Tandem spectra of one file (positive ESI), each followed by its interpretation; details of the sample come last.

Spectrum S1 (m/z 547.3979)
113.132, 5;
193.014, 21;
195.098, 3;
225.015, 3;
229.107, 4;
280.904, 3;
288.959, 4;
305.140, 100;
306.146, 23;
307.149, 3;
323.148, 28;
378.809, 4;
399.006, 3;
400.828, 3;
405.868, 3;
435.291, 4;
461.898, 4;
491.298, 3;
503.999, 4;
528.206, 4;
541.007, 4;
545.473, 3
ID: Composition C33H55O6+; not identified further. This scan alone may not settle the call. Elutes at 7.2 min.

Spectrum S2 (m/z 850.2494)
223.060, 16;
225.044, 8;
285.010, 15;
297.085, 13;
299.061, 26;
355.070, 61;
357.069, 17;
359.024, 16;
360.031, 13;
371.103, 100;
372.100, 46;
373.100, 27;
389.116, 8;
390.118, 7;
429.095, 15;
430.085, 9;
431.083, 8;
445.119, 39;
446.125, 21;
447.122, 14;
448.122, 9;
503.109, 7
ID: Likely siloxane background ion. Confidence 0.95. Elutes at 6.8 min.

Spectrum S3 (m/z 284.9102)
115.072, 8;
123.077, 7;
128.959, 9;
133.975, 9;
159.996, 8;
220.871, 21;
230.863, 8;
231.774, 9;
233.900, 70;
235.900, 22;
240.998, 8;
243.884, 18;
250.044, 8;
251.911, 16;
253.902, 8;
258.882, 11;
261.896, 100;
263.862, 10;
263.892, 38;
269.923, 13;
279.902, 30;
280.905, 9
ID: Likely inorganic or metal-containing ion. Confidence 0.80. Elutes at 7.1 min.

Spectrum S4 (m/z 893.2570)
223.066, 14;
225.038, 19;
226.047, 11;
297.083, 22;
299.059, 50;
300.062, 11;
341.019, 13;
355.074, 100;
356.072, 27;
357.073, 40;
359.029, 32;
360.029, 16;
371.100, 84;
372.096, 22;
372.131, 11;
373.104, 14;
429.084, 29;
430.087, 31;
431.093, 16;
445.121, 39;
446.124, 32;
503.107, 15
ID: Likely siloxane background ion. This scan alone may not settle the call. Confidence 0.93. Elutes at 6.8 min.

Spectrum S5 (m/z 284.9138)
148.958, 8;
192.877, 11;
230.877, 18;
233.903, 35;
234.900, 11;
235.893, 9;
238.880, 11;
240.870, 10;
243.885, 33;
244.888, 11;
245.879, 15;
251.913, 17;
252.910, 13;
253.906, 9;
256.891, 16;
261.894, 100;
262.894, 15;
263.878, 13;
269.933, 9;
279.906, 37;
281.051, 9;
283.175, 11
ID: Likely inorganic or metal-containing ion. This scan alone may not settle the call. Confidence 0.78. Elutes at 7.1 min.

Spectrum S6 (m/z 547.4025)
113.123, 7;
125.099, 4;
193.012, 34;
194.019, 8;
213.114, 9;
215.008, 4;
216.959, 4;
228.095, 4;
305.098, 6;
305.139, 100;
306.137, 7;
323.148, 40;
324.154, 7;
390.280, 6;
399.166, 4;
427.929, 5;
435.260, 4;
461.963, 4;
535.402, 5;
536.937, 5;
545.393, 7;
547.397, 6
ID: Ion C33H55O6+, likely [M+H]+ of C33H54O6; structure open. Confidence 0.87. Elutes at 7.2 min.
Ranked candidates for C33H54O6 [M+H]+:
- Tris(2-ethylhexyl)trimellitate, CCCCC(CC)COC(=O)c1ccc(C(=O)OCC(CC)CCCC)c(C(=O)OCC(CC)CCCC)c1: 0.22
- trioctyl benzene-1,2,4-tricarboxylate, CCCCCCCCOC(=O)c1ccc(C(=O)OCCCCCCCC)c(C(=O)OCCCCCCCC)c1: 0.16
- tris(2-methylheptyl) benzene-1,2,4-tricarboxylate, CCCCCC(C)COC(=O)c1ccc(C(=O)OCC(C)CCCCC)c(C(=O)OCC(C)CCCCC)c1: 0.08
- CCCCCC(C)COC(=O)c1ccc(C(=O)OCCC(C)CCCC)c(C(=O)OCCCCC(C)CC)c1: 0.04
- not listed: 0.50
Peaks:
- 323.148 C17H23O6+
- 305.139 C17H21O5+
- 193.012 C9H5O5+

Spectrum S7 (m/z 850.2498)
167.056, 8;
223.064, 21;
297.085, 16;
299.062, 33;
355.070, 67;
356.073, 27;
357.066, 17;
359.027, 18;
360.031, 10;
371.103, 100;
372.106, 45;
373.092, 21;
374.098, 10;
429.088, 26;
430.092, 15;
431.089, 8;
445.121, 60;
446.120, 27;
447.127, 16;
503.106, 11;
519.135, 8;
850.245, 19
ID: Likely siloxane background ion. Confidence 0.95. Elutes at 6.8 min.

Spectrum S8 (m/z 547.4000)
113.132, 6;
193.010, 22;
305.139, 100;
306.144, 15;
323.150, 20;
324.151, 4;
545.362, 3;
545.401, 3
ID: Ion C33H55O6+, likely [M+H]+ of C33H54O6; structure open. Likely class: Benzene and substituted derivatives. Confidence 0.94. Elutes at 7.2 min.
Ranked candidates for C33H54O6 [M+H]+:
- Tris(2-ethylhexyl)trimellitate, CCCCC(CC)COC(=O)c1ccc(C(=O)OCC(CC)CCCC)c(C(=O)OCC(CC)CCCC)c1: 0.27
- trioctyl benzene-1,2,4-tricarboxylate, CCCCCCCCOC(=O)c1ccc(C(=O)OCCCCCCCC)c(C(=O)OCCCCCCCC)c1: 0.19
- tris(6-methylheptyl) benzene-1,2,4-tricarboxylate, CC(C)CCCCCOC(=O)c1ccc(C(=O)OCCCCCC(C)C)c(C(=O)OCCCCCC(C)C)c1: 0.05
- trioctan-2-yl benzene-1,2,4-tricarboxylate, CCCCCCC(C)OC(=O)c1ccc(C(=O)OC(C)CCCCCC)c(C(=O)OC(C)CCCCCC)c1: 0.04
- not listed: 0.45
Peaks:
- 323.150 C17H23O6+
- 305.139 C17H21O5+
- 193.010 C9H5O5+
- 113.132 C8H17+

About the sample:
Source: Homo sapiens
MS platform: maXis
Sample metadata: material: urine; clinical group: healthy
Project: DrugMetabolism
MassIVE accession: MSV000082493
